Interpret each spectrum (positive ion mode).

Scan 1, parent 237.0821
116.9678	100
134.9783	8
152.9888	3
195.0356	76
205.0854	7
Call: Likely calcium adduct ion: CaC8H21O3S+. Elutes at 4064 s.

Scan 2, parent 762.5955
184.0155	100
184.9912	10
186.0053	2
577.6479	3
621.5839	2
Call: Tentatively the lipid PE 37:0 (C42H84NO8P, [M+H]+). Elutes at 4090 s.
Peak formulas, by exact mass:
- 184.0155: C7H7NO3P+

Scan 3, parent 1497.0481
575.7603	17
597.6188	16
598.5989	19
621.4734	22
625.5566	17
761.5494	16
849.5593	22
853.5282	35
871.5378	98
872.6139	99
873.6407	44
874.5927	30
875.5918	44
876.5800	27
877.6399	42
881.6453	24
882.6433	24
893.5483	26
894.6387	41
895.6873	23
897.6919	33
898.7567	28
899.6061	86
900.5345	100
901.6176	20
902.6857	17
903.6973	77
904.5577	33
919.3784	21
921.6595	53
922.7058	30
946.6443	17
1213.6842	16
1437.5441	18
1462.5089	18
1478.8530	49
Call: Ion formula probably C81H153NNaO17P2+. Another ion of the same compound would help confirm this. Much of the strong signal is not assigned to this ion. Elutes at 4202 s.

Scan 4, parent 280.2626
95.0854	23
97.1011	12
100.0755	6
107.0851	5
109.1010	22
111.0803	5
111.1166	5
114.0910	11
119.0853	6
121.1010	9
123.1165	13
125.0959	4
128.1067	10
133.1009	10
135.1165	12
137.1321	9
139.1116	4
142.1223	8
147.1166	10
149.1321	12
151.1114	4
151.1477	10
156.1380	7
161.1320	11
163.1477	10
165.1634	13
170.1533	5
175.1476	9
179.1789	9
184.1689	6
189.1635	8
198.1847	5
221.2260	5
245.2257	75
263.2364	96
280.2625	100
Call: Probably FA 18:2 amide, C18H33NO, as [M+H]+. Elutes at 5001 s.
Peak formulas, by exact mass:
- 280.2625: C18H34NO+ (precursor)
- 263.2364: C18H31O+ (NH3 lost)
- 245.2257: C18H29+ (H2O + NH3 lost)
- 221.2260: C16H29+ (C2H5NO lost)
- 198.1847: C12H24NO+ (C6H10 lost)
- 184.1689: C11H22NO+ (C7H12 lost)
- 179.1789: C13H23+
- 170.1533: C10H20NO+
- 165.1634: C12H21+
- 163.1477: C12H19+
- 156.1380: C9H18NO+
- 151.1477: C11H19+
- 151.1114: C10H15O+
- 149.1321: C11H17+
- 147.1166: C11H15+
- 142.1223: C8H16NO+
- 139.1116: C9H15O+
- 137.1321: C10H17+
- 135.1165: C10H15+
- 133.1009: C10H13+
- 128.1067: C7H14NO+
- 125.0959: C8H13O+
- 123.1165: C9H15+
- 121.1010: C9H13+
- 119.0853: C9H11+
- 114.0910: C6H12NO+
- 111.1166: C8H15+
- 111.0803: C7H11O+
- 109.1010: C8H13+
- 107.0851: C8H11+
- 100.0755: C5H10NO+
- 97.1011: C7H13+
- 95.0854: C7H11+

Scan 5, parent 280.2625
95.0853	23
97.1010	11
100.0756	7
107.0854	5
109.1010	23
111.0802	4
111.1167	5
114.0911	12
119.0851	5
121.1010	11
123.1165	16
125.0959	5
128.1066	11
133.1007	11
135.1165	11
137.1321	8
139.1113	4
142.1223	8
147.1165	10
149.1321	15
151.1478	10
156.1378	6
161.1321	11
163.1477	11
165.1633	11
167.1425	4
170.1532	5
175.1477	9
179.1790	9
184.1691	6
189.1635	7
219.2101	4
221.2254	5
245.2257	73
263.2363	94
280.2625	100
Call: C18H34NO+; most likely C18H33NO as [M+H]+. No structure assigned. Elutes at 5068 s.
Peak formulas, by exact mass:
- 280.2625: C18H34NO+ (precursor)
- 263.2363: C18H31O+ (NH3 lost)
- 245.2257: C18H29+ (H2O + NH3 lost)
- 221.2254: C16H29+ (C2H5NO lost)
- 219.2101: C16H27+ (C2H7NO lost)
- 184.1691: C11H22NO+ (C7H12 lost)
- 179.1790: C13H23+
- 170.1532: C10H20NO+
- 167.1425: C11H19O+
- 165.1633: C12H21+
- 163.1477: C12H19+
- 156.1378: C9H18NO+
- 151.1478: C11H19+
- 149.1321: C11H17+
- 147.1165: C11H15+
- 142.1223: C8H16NO+
- 139.1113: C9H15O+
- 137.1321: C10H17+
- 135.1165: C10H15+
- 133.1007: C10H13+
- 128.1066: C7H14NO+
- 125.0959: C8H13O+
- 123.1165: C9H15+
- 121.1010: C9H13+
- 119.0851: C9H11+
- 114.0911: C6H12NO+
- 111.1167: C8H15+
- 111.0802: C7H11O+
- 109.1010: C8H13+
- 107.0854: C8H11+
- 100.0756: C5H10NO+
- 97.1010: C7H13+
- 95.0853: C7H11+

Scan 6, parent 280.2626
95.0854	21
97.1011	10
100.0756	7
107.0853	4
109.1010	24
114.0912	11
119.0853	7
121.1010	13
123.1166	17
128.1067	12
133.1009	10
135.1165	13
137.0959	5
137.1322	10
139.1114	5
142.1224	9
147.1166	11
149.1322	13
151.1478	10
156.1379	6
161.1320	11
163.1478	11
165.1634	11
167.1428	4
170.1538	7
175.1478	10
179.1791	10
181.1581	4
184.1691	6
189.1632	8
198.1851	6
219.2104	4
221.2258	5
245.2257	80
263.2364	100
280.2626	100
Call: Probably FA 18:2 amide, C18H33NO, as [M+H]+. Elutes at 5135 s.
Peak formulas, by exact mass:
- 280.2626: C18H34NO+ (precursor)
- 263.2364: C18H31O+ (NH3 lost)
- 245.2257: C18H29+ (H2O + NH3 lost)
- 221.2258: C16H29+ (C2H5NO lost)
- 219.2104: C16H27+ (C2H7NO lost)
- 198.1851: C12H24NO+ (C6H10 lost)
- 184.1691: C11H22NO+ (C7H12 lost)
- 181.1581: C12H21O+ (C6H13N lost)
- 179.1791: C13H23+
- 170.1538: C10H20NO+
- 167.1428: C11H19O+
- 165.1634: C12H21+
- 163.1478: C12H19+
- 156.1379: C9H18NO+
- 151.1478: C11H19+
- 149.1322: C11H17+
- 147.1166: C11H15+
- 142.1224: C8H16NO+
- 139.1114: C9H15O+
- 137.1322: C10H17+
- 137.0959: C9H13O+
- 135.1165: C10H15+
- 133.1009: C10H13+
- 128.1067: C7H14NO+
- 123.1166: C9H15+
- 121.1010: C9H13+
- 119.0853: C9H11+
- 114.0912: C6H12NO+
- 109.1010: C8H13+
- 107.0853: C8H11+
- 100.0756: C5H10NO+
- 97.1011: C7H13+
- 95.0854: C7H11+

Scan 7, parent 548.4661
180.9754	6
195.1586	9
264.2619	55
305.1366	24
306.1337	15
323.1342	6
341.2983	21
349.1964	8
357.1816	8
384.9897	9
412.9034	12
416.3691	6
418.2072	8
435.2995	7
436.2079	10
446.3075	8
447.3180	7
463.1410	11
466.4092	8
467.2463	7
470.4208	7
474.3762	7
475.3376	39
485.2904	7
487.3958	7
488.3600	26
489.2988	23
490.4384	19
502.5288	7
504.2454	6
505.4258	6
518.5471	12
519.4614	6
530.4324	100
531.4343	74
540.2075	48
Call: Ion formula probably C34H62NO4+. Elutes at 5160 s.

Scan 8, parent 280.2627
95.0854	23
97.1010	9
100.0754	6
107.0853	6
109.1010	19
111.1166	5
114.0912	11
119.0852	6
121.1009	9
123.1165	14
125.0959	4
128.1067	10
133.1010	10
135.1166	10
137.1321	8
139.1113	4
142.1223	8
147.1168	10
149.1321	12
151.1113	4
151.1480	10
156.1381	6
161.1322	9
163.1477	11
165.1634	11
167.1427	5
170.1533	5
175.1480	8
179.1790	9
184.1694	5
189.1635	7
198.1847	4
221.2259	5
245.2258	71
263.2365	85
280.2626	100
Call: Probably FA 18:2 amide, C18H33NO, as [M+H]+. Elutes at 5201 s.
Peak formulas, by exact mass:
- 280.2626: C18H34NO+ (precursor)
- 263.2365: C18H31O+ (NH3 lost)
- 245.2258: C18H29+ (H2O + NH3 lost)
- 221.2259: C16H29+ (C2H5NO lost)
- 198.1847: C12H24NO+ (C6H10 lost)
- 184.1694: C11H22NO+ (C7H12 lost)
- 179.1790: C13H23+
- 170.1533: C10H20NO+
- 167.1427: C11H19O+
- 165.1634: C12H21+
- 163.1477: C12H19+
- 156.1381: C9H18NO+
- 151.1480: C11H19+
- 151.1113: C10H15O+
- 149.1321: C11H17+
- 147.1168: C11H15+
- 142.1223: C8H16NO+
- 139.1113: C9H15O+
- 137.1321: C10H17+
- 135.1166: C10H15+
- 133.1010: C10H13+
- 128.1067: C7H14NO+
- 125.0959: C8H13O+
- 123.1165: C9H15+
- 121.1009: C9H13+
- 119.0852: C9H11+
- 114.0912: C6H12NO+
- 111.1166: C8H15+
- 109.1010: C8H13+
- 107.0853: C8H11+
- 100.0754: C5H10NO+
- 97.1010: C7H13+
- 95.0854: C7H11+

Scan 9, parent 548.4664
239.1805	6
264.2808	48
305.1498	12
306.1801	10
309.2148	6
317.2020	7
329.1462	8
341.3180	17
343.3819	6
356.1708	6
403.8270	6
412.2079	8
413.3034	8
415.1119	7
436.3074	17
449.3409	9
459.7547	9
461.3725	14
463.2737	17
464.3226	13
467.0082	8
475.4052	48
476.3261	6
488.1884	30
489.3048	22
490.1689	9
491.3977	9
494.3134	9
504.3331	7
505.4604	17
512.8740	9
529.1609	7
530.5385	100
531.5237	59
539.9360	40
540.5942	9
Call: Ion formula probably C34H62NO4+. A better scan would help confirm this. Elutes at 5226 s.

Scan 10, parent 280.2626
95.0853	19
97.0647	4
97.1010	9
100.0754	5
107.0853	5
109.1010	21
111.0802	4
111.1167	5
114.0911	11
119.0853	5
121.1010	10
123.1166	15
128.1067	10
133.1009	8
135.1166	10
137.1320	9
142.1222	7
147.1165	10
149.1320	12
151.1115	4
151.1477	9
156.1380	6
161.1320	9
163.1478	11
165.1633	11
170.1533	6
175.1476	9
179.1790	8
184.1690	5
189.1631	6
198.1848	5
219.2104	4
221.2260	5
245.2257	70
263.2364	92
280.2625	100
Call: Probably FA 18:2 amide, C18H33NO, as [M+H]+. Elutes at 5268 s.
Peak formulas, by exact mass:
- 280.2625: C18H34NO+ (precursor)
- 263.2364: C18H31O+ (NH3 lost)
- 245.2257: C18H29+ (H2O + NH3 lost)
- 221.2260: C16H29+ (C2H5NO lost)
- 219.2104: C16H27+ (C2H7NO lost)
- 198.1848: C12H24NO+ (C6H10 lost)
- 184.1690: C11H22NO+ (C7H12 lost)
- 179.1790: C13H23+
- 170.1533: C10H20NO+
- 165.1633: C12H21+
- 163.1478: C12H19+
- 156.1380: C9H18NO+
- 151.1477: C11H19+
- 151.1115: C10H15O+
- 149.1320: C11H17+
- 147.1165: C11H15+
- 142.1222: C8H16NO+
- 137.1320: C10H17+
- 135.1166: C10H15+
- 133.1009: C10H13+
- 128.1067: C7H14NO+
- 123.1166: C9H15+
- 121.1010: C9H13+
- 119.0853: C9H11+
- 114.0911: C6H12NO+
- 111.1167: C8H15+
- 111.0802: C7H11O+
- 109.1010: C8H13+
- 107.0853: C8H11+
- 100.0754: C5H10NO+
- 97.1010: C7H13+
- 97.0647: C6H9O+
- 95.0853: C7H11+

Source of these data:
Species: Mus musculus
Acquired on: LTQ Orbitrap Velos
Preparation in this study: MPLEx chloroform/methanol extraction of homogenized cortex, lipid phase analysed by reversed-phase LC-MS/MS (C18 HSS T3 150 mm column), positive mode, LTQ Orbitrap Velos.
Time: 2 days
Treatment: wild-type West Nile virus
Method: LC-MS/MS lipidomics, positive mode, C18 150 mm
Material: brain cortex
Extract: MPLEx chloroform/methanol, lipid phase
Strain: C57BL/6J
Title: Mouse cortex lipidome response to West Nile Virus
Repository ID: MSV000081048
